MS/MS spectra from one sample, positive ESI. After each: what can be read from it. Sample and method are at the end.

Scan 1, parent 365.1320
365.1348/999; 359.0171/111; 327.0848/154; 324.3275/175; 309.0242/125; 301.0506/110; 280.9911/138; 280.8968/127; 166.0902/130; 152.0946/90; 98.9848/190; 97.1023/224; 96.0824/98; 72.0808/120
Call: Fragments with one fitting formula: 72.0808 C4H10N+. Observed at 11.2 min.

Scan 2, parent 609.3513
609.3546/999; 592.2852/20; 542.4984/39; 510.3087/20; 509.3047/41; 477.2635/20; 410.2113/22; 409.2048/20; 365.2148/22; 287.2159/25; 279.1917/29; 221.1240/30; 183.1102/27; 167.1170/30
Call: Ion formula probably C27H50N6NaO8+. Another ion of the same compound would help confirm this. (p = 0.60). Observed at 11.2 min.

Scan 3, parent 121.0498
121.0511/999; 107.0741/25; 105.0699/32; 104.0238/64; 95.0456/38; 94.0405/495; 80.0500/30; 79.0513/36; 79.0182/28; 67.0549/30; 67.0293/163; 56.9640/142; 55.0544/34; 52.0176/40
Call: Neutral losses: NH3 to 104.0238, HCN to 94.0405. Tentatively Purine, c1ncc2nc[nH]c2n1 (C5H4N4, [M+H]+). (p = 0.70). Observed at 11.3 min.
Ranked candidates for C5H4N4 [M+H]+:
- Purine, c1ncc2nc[nH]c2n1 0.70
- 2,4,7,8-tetrazabicyclo[4.2.1]nona-1(8),2,4,6(9)-tetraene, C1=NC=Nc2cc1[nH]n2 0.03
- something else 0.27

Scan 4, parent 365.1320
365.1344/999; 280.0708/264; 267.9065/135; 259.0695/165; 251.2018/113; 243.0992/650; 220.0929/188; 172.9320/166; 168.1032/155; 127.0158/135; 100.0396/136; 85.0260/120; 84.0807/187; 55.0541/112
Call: Fragments with one fitting formula: 100.0396 C4H6NO2+, 84.0807 C5H10N+, 55.0541 C4H7+. Possible markers: 84.0807 (lysine or pipecolate immonium). Observed at 11.3 min.

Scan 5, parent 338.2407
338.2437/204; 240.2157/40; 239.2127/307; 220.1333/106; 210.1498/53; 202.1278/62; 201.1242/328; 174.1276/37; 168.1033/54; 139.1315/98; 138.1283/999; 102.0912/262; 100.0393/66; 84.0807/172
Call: Fragments with one fitting formula: 138.1283 C9H16N+, 100.0393 C4H6NO2+, 84.0807 C5H10N+. Possible markers: 84.0807 (lysine or pipecolate immonium). Ranked ion formulas (unconfirmed): C18H32N3O3+, score 0.70. If right, neutral C18H31N3O3, [M+H]+. Observed at 11.4 min.

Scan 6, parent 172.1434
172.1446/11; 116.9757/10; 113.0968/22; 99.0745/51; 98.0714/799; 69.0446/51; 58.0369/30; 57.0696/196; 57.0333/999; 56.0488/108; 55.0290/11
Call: C8H18N3O+; most likely C8H17N3O as [M+H]+. No structure assigned. (p = 0.71). Observed at 11.4 min.

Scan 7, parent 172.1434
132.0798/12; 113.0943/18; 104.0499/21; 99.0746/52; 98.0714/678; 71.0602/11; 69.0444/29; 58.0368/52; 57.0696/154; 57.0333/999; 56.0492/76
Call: C8H18N3O+; most likely C8H17N3O as [M+H]+. No structure assigned. (p = 0.71). Observed at 11.6 min.

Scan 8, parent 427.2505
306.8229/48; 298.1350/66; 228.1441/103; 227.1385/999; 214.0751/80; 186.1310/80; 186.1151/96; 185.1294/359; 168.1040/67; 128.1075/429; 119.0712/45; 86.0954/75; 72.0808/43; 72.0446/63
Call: Fragments with one fitting formula: 128.1075 C7H14NO+, 72.0446 C3H6NO+. Observed at 11.6 min.

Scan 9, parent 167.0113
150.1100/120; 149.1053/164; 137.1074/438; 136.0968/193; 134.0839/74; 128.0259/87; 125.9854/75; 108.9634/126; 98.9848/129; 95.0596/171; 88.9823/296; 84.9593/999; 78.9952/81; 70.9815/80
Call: No annotation. Observed at 11.6 min.

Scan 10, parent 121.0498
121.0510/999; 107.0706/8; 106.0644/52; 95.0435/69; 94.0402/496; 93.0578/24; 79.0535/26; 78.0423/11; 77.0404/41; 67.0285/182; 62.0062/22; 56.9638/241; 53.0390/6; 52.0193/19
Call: Neutral losses: HCN to 94.0402. Likely Purine, c1ncc2nc[nH]c2n1 (C5H4N4, [M+H]+). (p = 0.70). Observed at 11.6 min.
Ranked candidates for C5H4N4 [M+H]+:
- Purine, c1ncc2nc[nH]c2n1 0.70
- 2,4,7,8-tetrazabicyclo[4.2.1]nona-1(8),2,4,6(9)-tetraene, C1=NC=Nc2cc1[nH]n2 0.03
- something else 0.27

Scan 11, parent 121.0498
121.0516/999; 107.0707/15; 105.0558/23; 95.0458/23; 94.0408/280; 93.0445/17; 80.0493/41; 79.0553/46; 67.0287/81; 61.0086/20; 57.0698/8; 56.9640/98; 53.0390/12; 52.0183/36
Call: Neutral losses: HCN to 94.0408. Likely Purine, c1ncc2nc[nH]c2n1 (C5H4N4, [M+H]+). (p = 0.70). Observed at 11.6 min.
Ranked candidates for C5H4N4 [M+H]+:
- Purine, c1ncc2nc[nH]c2n1 0.70
- 2,4,7,8-tetrazabicyclo[4.2.1]nona-1(8),2,4,6(9)-tetraene, C1=NC=Nc2cc1[nH]n2 0.03
- something else 0.27

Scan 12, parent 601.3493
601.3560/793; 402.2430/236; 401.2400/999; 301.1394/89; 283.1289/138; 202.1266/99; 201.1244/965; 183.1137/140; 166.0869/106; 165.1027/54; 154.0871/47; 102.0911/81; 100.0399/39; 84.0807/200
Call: Likely deferrioxamine E, O=C1CCC(O)=NCCCCCN(O)C(=O)CCC(O)=NCCCCCN(O)C(=O)CCC(O)=NCCCCCN1O (C27H48N6O9, [M+H]+). (p = 0.76). Observed at 11.7 min.
Ranked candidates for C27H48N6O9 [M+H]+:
- deferrioxamine E, O=C1CCC(O)=NCCCCCN(O)C(=O)CCC(O)=NCCCCCN(O)C(=O)CCC(O)=NCCCCCN1O 0.76
- something else 0.24

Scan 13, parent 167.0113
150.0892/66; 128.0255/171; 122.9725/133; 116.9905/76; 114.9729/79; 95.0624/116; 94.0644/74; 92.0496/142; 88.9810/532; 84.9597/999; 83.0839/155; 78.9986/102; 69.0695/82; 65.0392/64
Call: Fragments with one fitting formula: 92.0496 C6H6N+. Observed at 11.7 min.

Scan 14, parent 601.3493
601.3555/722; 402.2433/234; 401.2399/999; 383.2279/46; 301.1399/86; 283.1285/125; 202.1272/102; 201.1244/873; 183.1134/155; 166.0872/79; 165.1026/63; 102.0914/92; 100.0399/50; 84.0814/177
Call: Likely deferrioxamine E, O=C1CCC(O)=NCCCCCN(O)C(=O)CCC(O)=NCCCCCN(O)C(=O)CCC(O)=NCCCCCN1O (C27H48N6O9, [M+H]+). (p = 0.76). Observed at 11.8 min.
Ranked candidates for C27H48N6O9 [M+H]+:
- deferrioxamine E, O=C1CCC(O)=NCCCCCN(O)C(=O)CCC(O)=NCCCCCN(O)C(=O)CCC(O)=NCCCCCN1O 0.76
- something else 0.24

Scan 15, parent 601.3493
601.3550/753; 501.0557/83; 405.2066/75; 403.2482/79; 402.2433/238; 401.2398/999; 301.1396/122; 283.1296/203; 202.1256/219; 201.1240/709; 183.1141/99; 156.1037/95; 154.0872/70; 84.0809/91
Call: Likely deferrioxamine E, O=C1CCC(O)=NCCCCCN(O)C(=O)CCC(O)=NCCCCCN(O)C(=O)CCC(O)=NCCCCCN1O (C27H48N6O9, [M+H]+). Likely class: Macrolactams. (p = 0.73). Observed at 11.9 min.
Ranked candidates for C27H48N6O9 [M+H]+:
- deferrioxamine E, O=C1CCC(O)=NCCCCCN(O)C(=O)CCC(O)=NCCCCCN(O)C(=O)CCC(O)=NCCCCCN1O 0.73
- something else 0.27

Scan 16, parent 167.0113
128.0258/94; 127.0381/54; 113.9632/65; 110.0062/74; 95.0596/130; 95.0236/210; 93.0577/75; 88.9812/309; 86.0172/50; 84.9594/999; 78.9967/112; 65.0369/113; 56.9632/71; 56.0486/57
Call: Reads as inorganic or metal-containing ion. A better scan would help confirm this. (p = 0.78). Observed at 11.9 min.

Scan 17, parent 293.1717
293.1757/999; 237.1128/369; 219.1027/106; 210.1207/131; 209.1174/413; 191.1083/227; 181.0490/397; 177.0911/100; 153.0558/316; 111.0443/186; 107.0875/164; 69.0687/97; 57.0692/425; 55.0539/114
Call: Neutral losses: C4H8 to 237.1128. Ion formula probably C17H25O4+. A better scan would help confirm this. (p = 0.79). Observed at 11.9 min.

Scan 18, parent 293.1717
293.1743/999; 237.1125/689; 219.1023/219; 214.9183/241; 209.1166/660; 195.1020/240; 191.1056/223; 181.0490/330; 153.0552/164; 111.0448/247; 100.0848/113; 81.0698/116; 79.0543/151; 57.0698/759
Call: Neutral losses: C4H8 to 237.1125. Ion formula probably C17H25O4+. A better scan would help confirm this. (p = 0.79). Observed at 12.0 min.

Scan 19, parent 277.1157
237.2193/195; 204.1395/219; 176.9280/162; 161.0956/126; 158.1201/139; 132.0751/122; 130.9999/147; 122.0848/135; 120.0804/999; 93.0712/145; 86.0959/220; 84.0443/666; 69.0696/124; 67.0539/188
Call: C14H17N2O4+; most likely C14H16N2O4 as [M+H]+. No structure assigned. (p = 0.75). Observed at 12.1 min.

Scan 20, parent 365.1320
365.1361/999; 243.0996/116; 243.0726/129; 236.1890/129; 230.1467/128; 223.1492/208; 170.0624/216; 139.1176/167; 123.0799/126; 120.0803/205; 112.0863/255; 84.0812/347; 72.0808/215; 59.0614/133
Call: Fragments with one fitting formula: 120.0803 C8H10N+, 112.0863 C5H10N3+, 84.0812 C5H10N+, 72.0808 C4H10N+. Possible markers: 120.0803 (phenylalanine immonium), 84.0812 (lysine or pipecolate immonium). Observed at 12.1 min.

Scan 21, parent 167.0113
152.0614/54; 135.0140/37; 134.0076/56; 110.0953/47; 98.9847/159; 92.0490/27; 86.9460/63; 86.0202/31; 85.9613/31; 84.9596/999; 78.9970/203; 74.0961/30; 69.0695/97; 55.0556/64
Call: Reads as inorganic or metal-containing ion. A better scan would help confirm this. (p = 0.78). Observed at 12.2 min.

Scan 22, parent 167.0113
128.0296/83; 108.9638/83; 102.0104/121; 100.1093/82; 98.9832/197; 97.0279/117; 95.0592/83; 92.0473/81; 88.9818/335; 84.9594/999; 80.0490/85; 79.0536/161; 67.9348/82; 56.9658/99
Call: Reads as inorganic or metal-containing ion. A better scan would help confirm this. (p = 0.78). Observed at 12.2 min.

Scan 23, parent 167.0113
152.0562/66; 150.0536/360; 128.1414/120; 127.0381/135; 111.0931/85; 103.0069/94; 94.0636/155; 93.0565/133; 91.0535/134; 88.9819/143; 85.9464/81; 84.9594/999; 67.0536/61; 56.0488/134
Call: Unknown. Observed at 12.3 min.

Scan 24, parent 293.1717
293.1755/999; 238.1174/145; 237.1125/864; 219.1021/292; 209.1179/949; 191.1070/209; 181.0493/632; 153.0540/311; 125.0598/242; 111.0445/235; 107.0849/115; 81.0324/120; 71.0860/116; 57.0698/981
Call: Neutral losses: C4H8 to 237.1125. Ion formula probably C17H25O4+. A better scan would help confirm this. (p = 0.88). Observed at 12.3 min.

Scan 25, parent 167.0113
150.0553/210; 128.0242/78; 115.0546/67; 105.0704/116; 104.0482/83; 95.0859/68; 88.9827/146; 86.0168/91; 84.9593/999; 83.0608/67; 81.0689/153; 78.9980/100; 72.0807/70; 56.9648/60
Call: Unknown. Observed at 12.3 min.

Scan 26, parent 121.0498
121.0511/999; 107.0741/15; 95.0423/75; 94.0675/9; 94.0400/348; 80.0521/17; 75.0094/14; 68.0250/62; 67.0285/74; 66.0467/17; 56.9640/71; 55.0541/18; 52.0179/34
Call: Neutral losses: HCN to 94.0400. Tentatively Purine, c1ncc2nc[nH]c2n1 (C5H4N4, [M+H]+). (p = 0.70). Observed at 12.4 min.
Ranked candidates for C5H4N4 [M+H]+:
- Purine, c1ncc2nc[nH]c2n1 0.70
- 2,4,7,8-tetrazabicyclo[4.2.1]nona-1(8),2,4,6(9)-tetraene, C1=NC=Nc2cc1[nH]n2 0.03
- something else 0.27

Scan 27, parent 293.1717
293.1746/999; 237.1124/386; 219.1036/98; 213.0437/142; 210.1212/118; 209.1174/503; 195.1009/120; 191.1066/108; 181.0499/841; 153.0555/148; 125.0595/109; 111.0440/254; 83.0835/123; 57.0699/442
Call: Neutral losses: C4H8 to 237.1124. Ion formula probably C17H25O4+. A better scan would help confirm this. (p = 0.87). Observed at 12.4 min.

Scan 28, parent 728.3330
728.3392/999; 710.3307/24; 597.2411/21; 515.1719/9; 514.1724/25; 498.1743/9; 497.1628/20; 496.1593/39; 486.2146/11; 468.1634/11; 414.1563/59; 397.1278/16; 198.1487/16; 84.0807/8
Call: Neutral losses: H2O to 710.3307. Fragments with one fitting formula: 84.0807 C5H10N+. Observed at 12.5 min.

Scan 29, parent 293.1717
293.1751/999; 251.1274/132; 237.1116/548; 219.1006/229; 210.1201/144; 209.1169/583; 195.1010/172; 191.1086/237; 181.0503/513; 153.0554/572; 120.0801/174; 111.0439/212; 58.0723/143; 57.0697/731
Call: Neutral losses: C3H6 to 251.1274, C4H8 to 237.1116. Fragments with one fitting formula: 120.0801 C8H10N+, 57.0697 C4H9+. Possible markers: 120.0801 (phenylalanine immonium). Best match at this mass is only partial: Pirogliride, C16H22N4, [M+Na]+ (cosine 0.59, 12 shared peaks). Observed at 12.6 min.

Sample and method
Species: Streptomyces sp.
Run details: material: culture broth; strain: CBMAI 2043
Study: Endophytic Streptomyces sp. CBMAI 2043
MassIVE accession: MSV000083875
